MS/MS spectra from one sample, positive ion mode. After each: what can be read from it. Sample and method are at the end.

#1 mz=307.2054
83.0868 4 C6H11+
105.0713 7 C8H9+
107.0880 4
122.0983 76 C8H12N+
123.1007 7
126.0940 7
136.1136 6 C9H14N+
164.1105 17
180.1034 5 C10H14NO2+
182.1204 100 C10H16NO2+
183.1239 7
247.1820 19 C15H23N2O+ (C2H4O2 lost)
Best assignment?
Best ion formula, uncertain: C17H27N2O3+. Estimated probability 0.51. RT = 272 s

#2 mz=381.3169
72.0823 30 C4H10N+
81.0713 15 C6H9+
91.0567 14
95.0872 37 C7H11+
109.1027 13 C8H13+
119.0863 16 C9H11+
131.0872 33 C10H11+
145.1039 26
147.1197 13
159.1197 13
161.0994 17
169.1047 20
171.1172 15 C13H15+
173.0995 14
173.1357 16
178.1245 24 C11H16NO+
187.1149 32
229.1986 50
243.1419 16
247.2102 27
251.1872 28
257.1936 28
292.2318 13 C18H30NO2+ (C4H11NO lost)
328.2701 39
346.2786 64 C22H36NO2+ (H2O + NH3 lost)
347.2816 18
363.3033 100 C22H39N2O2+ (H2O lost)
364.3077 25
Identity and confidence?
Best ion formula, uncertain: C22H41N2O3+. Estimated probability 0.69. RT = 274 s

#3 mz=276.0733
128.0660 11
129.0727 11
133.0308 13
143.0515 11
161.0449 13
170.0627 13
171.0326 22
173.0612 22 C11H9O2+
184.0536 36
186.0688 18
189.0390 33 C11H9OS+ (C3H5NO2 lost)
199.0238 13 C12H7OS+ (C2H7NO2 lost)
200.0320 100
201.0368 37
202.0114 53
202.0327 27 C11H8NOS+ (C3H6O2 lost)
203.0187 14 C11H7O2S+ (C3H7NO lost)
203.0412 22
215.0330 12
216.0273 31
216.0512 83 C12H10NOS+ (C2H4O2 lost)
217.0341 57 C12H9O2S+ (C2H5NO lost)
218.0411 23
219.0510 12 C12H11O2S+ (C2H3NO lost)
231.0500 11 C13H11O2S+ (CH3NO lost)
243.0378 14
244.0453 33 C13H10NO2S+ (CH4O lost)
245.0547 57
What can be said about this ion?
Best ion formula, uncertain: C14H14NO3S+. Estimated probability 0.89. RT = 276 s

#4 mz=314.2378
85.0297 100 C4H5O2+
93.0713 7 C7H9+
105.0695 8 C8H9+
107.0879 8
111.0819 5 C7H11O+
119.0897 6
121.1053 5
131.0859 5 C10H11+
135.1174 5 C10H15+
143.0863 5 C11H11+
144.1039 7 C7H14NO2+
147.1178 6 C11H15+
149.0622 5 C9H9O2+
153.1280 18 C10H17O+
157.0519 15 C7H9O4+
161.0967 6 C11H13O+
163.0767 5 C10H11O2+
164.0819 9
167.0914 5
169.1033 6 C13H13+
171.1381 9 C10H19O2+
181.0664 5
212.1014 5
243.1149 13
255.1622 16 C14H23O4+ (C3H9N lost)
257.1198 5
257.1444 5
314.2357 22 C17H32NO4+ (precursor)
Identity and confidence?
Ion formula C17H32NO4+; adduct and structure open. Likely class: Fatty Acyls. This scan alone may not settle the call. Estimated probability 0.91. RT = 279 s

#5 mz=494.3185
109.1026 10 C8H13+
123.0446 17 C7H7O2+
133.0681 13
133.1033 13 C10H13+
136.0781 11 C8H10NO+
159.1175 16 C12H15+
161.0650 11
165.0578 22
174.0977 12
177.0567 19 C10H9O3+
180.1042 35 C10H14NO2+
204.0692 53
245.1564 40 C16H21O2+
246.1606 10
258.1913 33
277.2204 20 C18H29O2+
287.1680 49 C18H23O3+
288.1721 12
304.1952 23 C18H26NO3+
312.1994 100 C13H30NO7+
313.1885 42
330.2117 49 C20H28NO3+
331.0843 18
331.2141 18
376.2163 21 C21H30NO5+
394.2787 15
395.2667 17
412.2907 21 C26H38NO3+ (CH6O4 lost)
Annotation?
Best ion formula, uncertain: C27H44NO7+. This scan alone may not settle the call. Estimated probability 0.61. RT = 281 s

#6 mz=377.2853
79.0554 24 C6H7+
93.0714 28 C7H9+
107.0866 29 C8H11+
121.1030 44 C9H13+
133.1038 21
143.0874 19 C11H11+
145.1040 20
147.0823 63 C10H11O+
151.0781 19
155.0875 21 C12H11+
157.1030 25 C12H13+
159.0830 25 C11H11O+
159.1194 22 C12H15+
169.1036 20 C13H13+
173.0981 33 C12H13O+
175.0775 31 C11H11O2+
183.1195 20 C14H15+
187.1154 34
201.0940 43 C13H13O2+
211.1159 19
215.1088 26
225.1665 24
243.1777 54 C17H23O+
253.1621 24
271.1734 42
342.2478 100 C22H32NO2+ (H2O + NH3 lost)
359.2740 67 C22H35N2O2+ (H2O lost)
360.2744 21
Identity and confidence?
Likely formula C22H36N2O3 ([M+H]+, ion C22H37N2O3+). Estimated probability 0.89. RT = 281 s

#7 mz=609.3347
124.0768 4 C7H10NO+
164.0729 6 C9H10NO2+
180.1045 100 C10H14NO2+
181.1069 12
182.0835 8 C9H12NO3+
287.1433 4
303.1738 30
304.1776 5
482.2347 4
484.2496 7
What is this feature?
Likely formula C33H44N4O7 ([M+H]+, ion C33H45N4O7+). Likely class: Tetrapyrroles and derivatives. Estimated probability 0.86. RT = 282 s.
Structure candidates for C33H44N4O7 [M+H]+, most likely first: CCC1=C(C)C(Cc2[nH]c(Cc3[nH]c(CC4NC(=O)C(C)=C4CCO)c(C)c3CCC(=O)O)c(CCC(=O)O)c2C)NC1=O, p=30% | CC=C1C(=O)NC(Cc2[nH]c(Cc3[nH]c(=CC4NC(=O)C(C)C4CC)c(=CO)c3CCC(=O)O)c(CCC(=O)O)c2C)C1C, p=4% | CCC1C(=O)NC(Cc2[nH]c(Cc3[nH]c(C=C4NC(=O)C(C)C4CC)c(C)c3CCC(=O)O)c(CCC(=O)O)c2C)C1=CO, p=4% | none of these, p=62%

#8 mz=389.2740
95.0864 27 C7H11+
105.0713 24 C8H9+
107.0869 31 C8H11+
119.0874 31 C9H11+
133.1029 43 C10H13+
135.1175 20 C10H15+
143.0880 24 C11H11+
145.1036 34 C11H13+
147.1194 51
157.1028 20 C12H13+
159.1190 58 C12H15+
161.1347 40 C12H17+
171.1191 27 C13H15+
173.1343 33 C13H17+
185.1351 26 C14H17+
199.1504 28 C15H19+
211.1509 46 C16H19+
213.1666 36 C16H21+
229.1628 22
247.1714 25 C16H23O2+
309.2612 20 C23H33+ (CH4O4 lost)
311.2040 20 C21H27O2+ (C3H10O2 lost)
335.2391 21 C24H31O+ (3 H2O lost)
337.2564 22
353.2528 77 C24H33O2+ (2 H2O lost)
355.2676 100
356.2704 22
371.2629 51 C24H35O3+ (H2O lost)
Which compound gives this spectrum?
Ion formula C24H37O4+; adduct and structure open. Likely class: Steroids and steroid derivatives. This scan alone may not settle the call. Estimated probability 0.98. RT = 284 s

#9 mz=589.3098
299.1432 22
300.1479 4
333.1887 5 C23H25O2+
343.1708 8
344.1765 5 C22H22N3O+
346.1981 9 C15H28N3O6+
348.2120 18
349.2141 4
392.2025 11
405.2097 6 C26H29O4+
406.2172 17
407.2213 4
421.2419 15
422.2469 5
447.2194 7 C28H31O5+
464.2243 82
465.2307 66 C28H33O6+
466.2395 100
467.2418 24
589.3096 25 C33H41N4O6+ (precursor)
Best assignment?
Likely formula C33H40N4O6 ([M+H]+, ion C33H41N4O6+). Likely class: Tetrapyrroles and derivatives. Estimated probability 0.87. RT = 287 s.
Structure candidates for C33H40N4O6 [M+H]+, most likely first: CC=C1C(=CC2=NC(=Cc3[nH]c(CC4NC(=O)C(CC)=C4C)c(C)c3CCC(=O)O)C(CCC(=O)O)=C2C)NC(=O)C1C (in silico), p=13% | none of these, p=87%

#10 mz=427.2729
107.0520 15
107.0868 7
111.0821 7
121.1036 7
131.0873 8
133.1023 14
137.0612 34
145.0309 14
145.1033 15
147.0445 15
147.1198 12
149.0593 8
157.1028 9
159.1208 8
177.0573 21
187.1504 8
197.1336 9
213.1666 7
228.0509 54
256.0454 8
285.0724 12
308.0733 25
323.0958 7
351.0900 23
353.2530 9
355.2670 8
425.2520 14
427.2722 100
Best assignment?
By mass alone: 133.1023 C10H13+, 121.1036 C9H13+, 107.0868 C8H11+. No confident formula. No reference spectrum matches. RT = 287 s

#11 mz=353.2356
91.0549 11 C7H7+
95.0870 11 C7H11+
105.0724 13
107.0888 8
119.0886 20
121.1018 15 C9H13+
123.0827 9 C8H11O+
131.0876 16 C10H11+
133.1021 28 C10H13+
143.0879 9 C11H11+
145.1036 17 C11H13+
147.1181 18 C11H15+
159.1202 23
161.1348 21 C12H17+
169.1046 10
171.1180 15 C13H15+
173.1327 13 C13H17+
175.1514 10
179.0734 16
185.1369 13
197.1359 12
199.1512 10
213.1662 10
225.1645 10 C17H21+
293.1372 8
351.1840 15
351.2182 13
353.2378 100 C20H33O5+ (precursor)
Identity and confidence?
Best ion formula, uncertain: C20H33O5+. Estimated probability 0.56. RT = 290 s

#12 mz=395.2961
70.0666 15 C4H8N+
123.1188 14 C9H15+
129.0708 16 C10H9+
135.0825 13 C9H11O+
147.0823 39 C10H11O+
151.0782 29
157.1037 21 C12H13+
161.0986 20 C11H13O+
163.0777 36 C10H11O2+
171.1184 13 C13H15+
175.0785 33
175.1135 17 C12H15O+
180.1045 15 C10H14NO2+
185.0990 18 C13H13O+
189.0929 16 C12H13O2+
199.1146 15 C14H15O+
203.1104 21
227.1813 21
245.1938 39 C17H25O+
255.1779 23
272.1318 100
273.1362 13
273.1881 44
330.2476 78 C21H32NO2+ (CH7NO2 lost)
331.2486 14
359.2733 72 C22H35N2O2+ (2 H2O lost)
360.2628 39
377.2849 68 C22H37N2O3+ (H2O lost)
What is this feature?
Best ion formula, uncertain: C22H39N2O4+. This scan alone may not settle the call. Estimated probability 0.80. RT = 291 s

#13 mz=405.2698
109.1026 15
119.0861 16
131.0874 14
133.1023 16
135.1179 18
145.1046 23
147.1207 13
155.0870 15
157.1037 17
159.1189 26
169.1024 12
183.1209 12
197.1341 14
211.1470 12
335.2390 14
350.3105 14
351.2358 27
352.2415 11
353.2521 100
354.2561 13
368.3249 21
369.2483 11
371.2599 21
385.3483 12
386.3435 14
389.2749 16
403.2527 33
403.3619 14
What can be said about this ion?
Ion formula C24H37O5+; adduct and structure open. This scan alone may not settle the call. RT = 294 s

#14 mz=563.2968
116.0723 27 C5H10NO2+
120.0825 18 C8H10N+
160.0817 5 C7H14NOS+
169.1366 12
172.1188 4
181.1362 28 C10H17N2O+
209.1314 18
225.1628 100
226.1656 12
229.1394 6 C11H21N2OS+
253.1581 52
254.1617 11
257.1363 5
263.1426 49
264.1446 12
273.1669 28
301.1625 8
356.2017 6
400.2284 15
401.2328 5
Best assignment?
Best ion formula, uncertain: C28H43N4O6S+. Estimated probability 0.53. RT = 295 s

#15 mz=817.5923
159.1191 5 C12H15+
337.2574 11
355.2681 100 C24H35O2+
356.2715 27
373.2788 60 C24H37O3+
374.2822 17
Annotation?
Best ion formula, uncertain: C48H81O10+. This scan alone may not settle the call. Estimated probability 0.87. RT = 297 s.
Structure candidates for C24H40O5 [2M+H]+, most likely first: Muricholic acid, CC(CCC(=O)O)C1CCC2C3C(O)C(O)C4CC(O)CCC4(C)C3CCC12C, p=30% | CC(CCC(=O)O)C1CCC2C3C(O)CC4CC(O)CCC4(C)C3C(O)CC12C, p=6% | none of these, p=64%

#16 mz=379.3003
72.0821 9 C4H10N+
81.0714 10 C6H9+
123.1185 12 C9H15+
129.0716 15 C10H9+
135.0823 12 C9H11O+
143.0879 9 C11H11+
147.0823 35 C10H11O+
151.0772 26 C9H11O2+
157.1032 15 C12H13+
161.0981 19 C11H13O+
163.0773 37 C10H11O2+
171.1193 13 C13H15+
175.0780 35 C11H11O2+
175.1144 24 C12H15O+
185.0987 17 C13H13O+
189.0938 13 C12H13O2+
189.1296 10 C13H17O+
199.1145 10 C14H15O+
203.1092 16 C13H15O2+
227.1828 17
245.1937 36 C17H25O+
255.1777 19
273.1886 37
290.2150 14 C18H28NO2+ (C4H11NO lost)
344.2629 100 C22H34NO2+ (H2O + NH3 lost)
345.2664 21
361.2893 84 C22H37N2O2+ (H2O lost)
362.2917 19
Annotation?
Likely formula C22H38N2O3 ([M+H]+, ion C22H39N2O3+). Estimated probability 0.77. RT = 297 s

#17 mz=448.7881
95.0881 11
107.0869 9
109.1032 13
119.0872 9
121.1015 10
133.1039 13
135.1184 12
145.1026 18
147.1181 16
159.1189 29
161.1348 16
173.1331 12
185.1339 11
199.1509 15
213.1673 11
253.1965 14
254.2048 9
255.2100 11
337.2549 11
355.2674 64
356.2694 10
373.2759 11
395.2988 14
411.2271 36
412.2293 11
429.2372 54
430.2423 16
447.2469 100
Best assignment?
By mass alone: 135.1184 C10H15+, 109.1032 C8H13+, 107.0869 C8H11+. No confident formula. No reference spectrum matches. RT = 300 s

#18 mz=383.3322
72.0823 16 C4H10N+
81.0716 6 C6H9+
93.0708 5 C7H9+
95.0864 6 C7H11+
105.0715 5 C8H9+
109.1028 6 C8H13+
121.1026 5 C9H13+
133.1023 6 C10H13+
147.1195 4
330.2828 6 C22H36NO+ (2 H2O + NH3 lost)
348.2943 100 C22H38NO2+ (H2O + NH3 lost)
349.2990 23
365.3204 45 C22H41N2O2+ (H2O lost)
366.3261 7
Best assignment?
Best ion formula, uncertain: C22H43N2O3+. This scan alone may not settle the call. Estimated probability 0.76. RT = 301 s

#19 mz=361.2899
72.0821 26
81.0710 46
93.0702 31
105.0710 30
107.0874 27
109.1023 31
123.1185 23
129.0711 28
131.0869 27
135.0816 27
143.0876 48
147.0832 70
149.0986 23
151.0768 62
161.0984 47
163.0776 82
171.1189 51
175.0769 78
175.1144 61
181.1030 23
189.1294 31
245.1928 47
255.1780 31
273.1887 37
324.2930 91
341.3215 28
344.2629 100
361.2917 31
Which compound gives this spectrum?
Losses from the precursor: NH3 to 344.2629. By mass alone: 123.1185 C9H15+, 109.1023 C8H13+, 107.0874 C8H11+, 81.0710 C6H9+, 72.0821 C4H10N+. No confident formula. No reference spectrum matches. RT = 301 s

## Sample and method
Organism or sample type: Mus musculus
Instrument: maXis
Preparation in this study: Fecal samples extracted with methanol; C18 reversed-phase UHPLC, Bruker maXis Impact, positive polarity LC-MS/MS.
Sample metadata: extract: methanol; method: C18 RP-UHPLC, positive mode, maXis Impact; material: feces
Data set: SEED Mouse Fecal
Tags: mouse, fecal, SEED
